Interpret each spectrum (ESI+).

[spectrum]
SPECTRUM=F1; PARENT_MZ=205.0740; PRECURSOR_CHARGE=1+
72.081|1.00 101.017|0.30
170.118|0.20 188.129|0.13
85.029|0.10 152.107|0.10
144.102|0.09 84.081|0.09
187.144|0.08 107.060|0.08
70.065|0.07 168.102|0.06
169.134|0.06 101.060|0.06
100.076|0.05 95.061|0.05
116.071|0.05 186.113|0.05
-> Best ion formula, uncertain: C9H14KN2O+. Another ion of the same compound would help confirm this. (p = 0.64). Elutes at 15 s.
Annotated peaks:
- 70.065: C4H8N+ loss of C5H6KNO
- 72.081: C4H10N+ loss of C5H4KNO
- 84.081: C5H10N+ loss of C4H4KNO
- 95.061: C5H7N2+ loss of C4H7KO
- 100.076: C5H10NO+ loss of C4H4KN
- 107.060: C6H7N2+ loss of C3H7KO
- 152.107: C9H14NO+ loss of KN

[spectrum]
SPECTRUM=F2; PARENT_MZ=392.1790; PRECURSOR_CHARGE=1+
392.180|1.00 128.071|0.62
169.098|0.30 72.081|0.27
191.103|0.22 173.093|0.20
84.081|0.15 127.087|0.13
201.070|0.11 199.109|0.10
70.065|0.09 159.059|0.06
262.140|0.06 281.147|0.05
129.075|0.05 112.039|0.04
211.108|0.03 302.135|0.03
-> Small ions: 173.093 C7H13N2O3+, 169.098 C8H13N2O2+, 128.071 C6H10NO2+, 127.087 C6H11N2O+, 112.039 C5H6NO2+, 84.081 C5H10N+, 72.081 C4H10N+, 70.065 C4H8N+. Elutes at 19 s.

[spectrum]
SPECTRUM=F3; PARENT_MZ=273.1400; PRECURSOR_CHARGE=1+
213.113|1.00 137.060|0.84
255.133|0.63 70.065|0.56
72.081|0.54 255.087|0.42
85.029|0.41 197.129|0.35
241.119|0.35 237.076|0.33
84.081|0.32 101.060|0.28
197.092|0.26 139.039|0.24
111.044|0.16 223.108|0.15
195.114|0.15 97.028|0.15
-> Small ions: 84.081 C5H10N+, 72.081 C4H10N+, 70.065 C4H8N+. Elutes at 25 s.

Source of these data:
Species: Homo sapiens
MS platform: Q Exactive
Study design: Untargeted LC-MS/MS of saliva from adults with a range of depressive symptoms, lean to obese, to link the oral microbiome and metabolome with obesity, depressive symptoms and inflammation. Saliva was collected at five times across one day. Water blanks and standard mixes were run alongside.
This injection: extract: 80% methanol; time: 10:00 h; material: saliva
Title: SEED - Saliva Dataset
